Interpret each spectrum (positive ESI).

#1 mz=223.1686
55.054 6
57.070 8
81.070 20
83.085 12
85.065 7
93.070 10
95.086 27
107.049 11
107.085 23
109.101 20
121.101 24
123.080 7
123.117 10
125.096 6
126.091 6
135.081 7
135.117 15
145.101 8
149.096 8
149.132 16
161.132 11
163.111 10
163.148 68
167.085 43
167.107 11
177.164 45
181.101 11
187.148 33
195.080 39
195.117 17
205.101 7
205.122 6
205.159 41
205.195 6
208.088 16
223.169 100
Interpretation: C14H23O2+; most likely C14H22O2 as [M+H]+. No structure assigned. (p = 0.87). RT = 1131 s.
Peak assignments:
- 55.054 C4H7+
- 57.070 C4H9+
- 81.070 C6H9+
- 83.085 C6H11+
- 85.065 C5H9O+
- 93.070 C7H9+
- 95.086 C7H11+
- 107.049 C7H7O+
- 107.085 C8H11+
- 109.101 C8H13+
- 121.101 C9H13+
- 123.080 C8H11O+
- 123.117 C9H15+
- 125.096 C8H13O+ (loss of C6H10O)
- 135.081 C9H11O+ (loss of C5H12O)
- 135.117 C10H15+ (loss of C4H8O2)
- 145.101 C11H13+ (loss of C3H10O2)
- 149.096 C10H13O+ (loss of C4H10O)
- 149.132 C11H17+ (loss of C3H6O2)
- 161.132 C12H17+ (loss of C2H6O2)
- 163.111 C11H15O+ (loss of C3H8O)
- 163.148 C12H19+ (loss of C2H4O2)
- 167.107 C10H15O2+ (loss of C4H8)
- 177.164 C13H21+ (loss of CH2O2)
- 187.148 C14H19+ (loss of 2 H2O)
- 205.159 C14H21O+ (loss of H2O)
- 223.169 C14H23O2+ (precursor)

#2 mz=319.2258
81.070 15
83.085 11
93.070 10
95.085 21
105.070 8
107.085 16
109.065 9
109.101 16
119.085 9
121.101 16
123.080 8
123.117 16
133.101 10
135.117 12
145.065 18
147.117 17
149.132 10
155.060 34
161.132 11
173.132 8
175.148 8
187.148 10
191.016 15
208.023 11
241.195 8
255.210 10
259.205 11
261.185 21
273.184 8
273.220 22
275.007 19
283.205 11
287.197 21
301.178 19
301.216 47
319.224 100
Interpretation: Precursor loses H2O to 301.216, 2 H2O to 283.205, CH2O2 to 273.220, C2H4O2 to 259.205. Small ions: 173.132 C13H17+, 161.132 C12H17+, 149.132 C11H17+, 147.117 C11H15+, 135.117 C10H15+, 133.101 C10H13+, 123.117 C9H15+, 121.101 C9H13+, 119.085 C9H11+, 109.101 C8H13+, 107.085 C8H11+, 105.070 C8H9+, 95.085 C7H11+, 93.070 C7H9+, 83.085 C6H11+, 81.070 C6H9+. No confident formula. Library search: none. RT = 1132 s

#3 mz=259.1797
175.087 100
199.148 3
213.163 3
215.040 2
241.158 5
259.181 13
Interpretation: C16H23N2O+; most likely C16H22N2O as [M+H]+. No structure assigned. Class: Quinolines and derivatives. (p = 0.88). RT = 1132 s.
Possible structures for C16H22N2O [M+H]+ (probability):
- CCC(C)C(C)Nc1cc(OC)cc2cccnc12 (in silico) (16%)
- N-hexan-2-yl-6-methoxyquinolin-8-amine, CCCCC(C)Nc1cc(OC)cc2cccnc12 (11%)
- something else (73%)
Peak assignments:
- 175.087 C10H11N2O+ (loss of C6H12)
- 259.181 C16H23N2O+ (precursor)

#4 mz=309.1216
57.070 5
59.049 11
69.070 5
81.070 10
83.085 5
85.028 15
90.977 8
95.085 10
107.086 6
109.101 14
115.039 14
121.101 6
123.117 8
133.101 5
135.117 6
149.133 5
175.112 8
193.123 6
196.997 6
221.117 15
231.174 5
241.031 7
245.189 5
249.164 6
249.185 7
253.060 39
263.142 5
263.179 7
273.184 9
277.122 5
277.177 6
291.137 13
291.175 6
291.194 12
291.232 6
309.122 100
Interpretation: Precursor loses C4H8 to 253.060. Small ions: 135.117 C10H15+, 133.101 C10H13+, 123.117 C9H15+, 121.101 C9H13+, 115.039 C5H7O3+, 109.101 C8H13+, 107.086 C8H11+, 95.085 C7H11+, 85.028 C4H5O2+, 83.085 C6H11+, 81.070 C6H9+, 69.070 C5H9+, 59.049 C3H7O+, 57.070 C4H9+. No confident formula. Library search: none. RT = 1133 s

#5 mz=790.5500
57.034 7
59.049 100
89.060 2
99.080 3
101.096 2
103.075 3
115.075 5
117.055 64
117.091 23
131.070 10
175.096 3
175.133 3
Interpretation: Small ions: 117.055 C5H9O3+, 59.049 C3H7O+, 57.034 C3H5O+. No confident formula. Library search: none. RT = 1140 s

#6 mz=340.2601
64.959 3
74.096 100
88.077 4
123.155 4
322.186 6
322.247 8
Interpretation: Tentative composition C18H34N3O3+. A better scan would help confirm this. (p = 0.66). RT = 1142 s.
Peak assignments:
- 74.096 C4H12N+
- 322.247 C18H32N3O2+ (loss of H2O)

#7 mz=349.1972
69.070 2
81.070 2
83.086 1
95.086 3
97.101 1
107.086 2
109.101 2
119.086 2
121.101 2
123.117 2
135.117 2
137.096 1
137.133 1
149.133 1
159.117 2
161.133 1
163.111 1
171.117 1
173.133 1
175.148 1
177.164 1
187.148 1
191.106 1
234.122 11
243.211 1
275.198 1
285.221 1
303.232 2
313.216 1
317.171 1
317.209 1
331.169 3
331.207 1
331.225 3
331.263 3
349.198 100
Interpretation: Small ions: 173.133 C13H17+, 171.117 C13H15+, 161.133 C12H17+, 159.117 C12H15+, 149.133 C11H17+, 137.133 C10H17+, 135.117 C10H15+, 123.117 C9H15+, 121.101 C9H13+, 119.086 C9H11+, 109.101 C8H13+, 107.086 C8H11+, 97.101 C7H13+, 95.086 C7H11+, 83.086 C6H11+, 81.070 C6H9+, 69.070 C5H9+. Formula candidates: C15H29N2O7+, score 0.14. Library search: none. RT = 1143 s

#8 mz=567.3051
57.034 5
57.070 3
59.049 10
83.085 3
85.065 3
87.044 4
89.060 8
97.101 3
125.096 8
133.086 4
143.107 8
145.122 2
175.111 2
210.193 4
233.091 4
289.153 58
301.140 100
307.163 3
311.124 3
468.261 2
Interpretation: Small ions: 125.096 C8H13O+, 89.060 C4H9O2+, 59.049 C3H7O+. No confident formula. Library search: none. RT = 1150 s

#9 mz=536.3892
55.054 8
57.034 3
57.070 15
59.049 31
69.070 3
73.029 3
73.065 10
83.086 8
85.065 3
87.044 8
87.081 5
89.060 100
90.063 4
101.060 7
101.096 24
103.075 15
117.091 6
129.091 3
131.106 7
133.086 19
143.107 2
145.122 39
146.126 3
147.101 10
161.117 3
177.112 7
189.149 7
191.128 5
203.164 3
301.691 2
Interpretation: Small ions: 101.060 C5H9O2+, 89.060 C4H9O2+, 87.081 C5H11O+, 87.044 C4H7O2+, 83.086 C6H11+, 59.049 C3H7O+, 57.070 C4H9+, 55.054 C4H7+. Commonly read as 89.060 (polyethylene glycol unit), though other structures fit. No confident formula. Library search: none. RT = 1152 s

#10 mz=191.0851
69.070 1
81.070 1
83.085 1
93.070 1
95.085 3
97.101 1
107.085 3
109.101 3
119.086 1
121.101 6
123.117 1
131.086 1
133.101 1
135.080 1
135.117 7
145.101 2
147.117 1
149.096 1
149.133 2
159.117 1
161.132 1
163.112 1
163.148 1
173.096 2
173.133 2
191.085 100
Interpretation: The ion is C15H11+. This ion alone may not settle the call. RT = 1156 s

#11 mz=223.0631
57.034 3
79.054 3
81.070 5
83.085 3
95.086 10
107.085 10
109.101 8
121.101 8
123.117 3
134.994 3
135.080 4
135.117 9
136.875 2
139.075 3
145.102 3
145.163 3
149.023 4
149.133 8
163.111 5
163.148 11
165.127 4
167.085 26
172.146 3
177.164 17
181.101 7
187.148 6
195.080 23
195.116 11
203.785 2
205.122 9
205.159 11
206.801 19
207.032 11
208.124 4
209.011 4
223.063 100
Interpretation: Small ions: 107.085 C8H11+, 95.086 C7H11+, 83.085 C6H11+, 81.070 C6H9+, 79.054 C6H7+, 57.034 C3H5O+. No confident formula. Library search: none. RT = 1162 s

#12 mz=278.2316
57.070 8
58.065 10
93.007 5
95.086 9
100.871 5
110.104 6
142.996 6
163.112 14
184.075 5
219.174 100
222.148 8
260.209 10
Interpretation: Small ions: 58.065 C3H8N+, 57.070 C4H9+. No confident formula. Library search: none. RT = 1164 s

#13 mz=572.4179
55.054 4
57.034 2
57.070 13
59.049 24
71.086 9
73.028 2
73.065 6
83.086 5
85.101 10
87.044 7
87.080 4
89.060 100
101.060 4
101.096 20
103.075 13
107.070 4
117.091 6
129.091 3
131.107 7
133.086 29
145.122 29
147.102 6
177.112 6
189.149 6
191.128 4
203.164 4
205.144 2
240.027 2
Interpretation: Small ions: 89.060 C4H9O2+, 87.044 C4H7O2+, 85.101 C6H13+, 83.086 C6H11+, 71.086 C5H11+, 59.049 C3H7O+, 57.070 C4H9+. Commonly read as 89.060 (polyethylene glycol unit), though other structures fit. Formula candidates: C31H58NO8+, score 0.15. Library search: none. RT = 1176 s

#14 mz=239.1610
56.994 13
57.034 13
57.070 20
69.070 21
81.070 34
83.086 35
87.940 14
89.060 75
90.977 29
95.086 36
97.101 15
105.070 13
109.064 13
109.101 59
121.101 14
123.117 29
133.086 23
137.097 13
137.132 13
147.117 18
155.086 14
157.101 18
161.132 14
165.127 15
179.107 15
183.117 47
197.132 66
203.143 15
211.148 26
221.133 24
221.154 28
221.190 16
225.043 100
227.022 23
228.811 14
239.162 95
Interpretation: Small ions: 97.101 C7H13+, 89.060 C4H9O2+, 83.086 C6H11+, 69.070 C5H9+, 57.070 C4H9+, 57.034 C3H5O+. Commonly read as 89.060 (polyethylene glycol unit), though other structures fit. No confident formula. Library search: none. RT = 1176 s

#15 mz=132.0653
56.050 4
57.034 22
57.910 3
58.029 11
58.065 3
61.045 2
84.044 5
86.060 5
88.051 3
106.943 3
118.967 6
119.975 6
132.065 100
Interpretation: The ion is C5H10NO3+. A better scan would help confirm this. (p = 0.96). RT = 1176 s.
Possible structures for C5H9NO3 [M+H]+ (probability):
- [2-(hydroxymethyl)-4,5-dihydro-1,3-oxazol-4-yl]methanol, OCC1=NC(CO)CO1 (20%)
- 2-(hydroxymethyl)-3,4-dihydro-2H-pyrrole-3,4-diol, OCC1N=CC(O)C1O (9%)
- [4-(hydroxymethyl)-5H-1,3-oxazol-4-yl]methanol, OCC1(CO)COC=N1 (5%)
- something else (66%)
Peak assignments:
- 56.050 C3H6N+ (loss of C2H4O3)
- 57.034 C3H5O+ (loss of C2H5NO2)
- 58.029 C2H4NO+ (loss of C3H6O2)
- 58.065 C3H8N+ (loss of C2H2O3)
- 84.044 C4H6NO+ (loss of CH4O2)
- 86.060 C4H8NO+ (loss of CH2O2)
- 132.065 C5H10NO3+ (precursor)

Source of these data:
Instrument: Q Exactive HF
Preparation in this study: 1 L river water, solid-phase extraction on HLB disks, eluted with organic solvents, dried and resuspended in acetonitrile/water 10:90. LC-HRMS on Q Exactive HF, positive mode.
Method: LC-HRMS Q Exactive HF, positive mode
Material: river surface water
Setting: river, Luxembourg monitoring
Extract: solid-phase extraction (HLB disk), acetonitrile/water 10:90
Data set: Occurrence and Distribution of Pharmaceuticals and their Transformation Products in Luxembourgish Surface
Tags: non-target screening, MetFrag, open source, cheminformatics, transformation products, HRMS
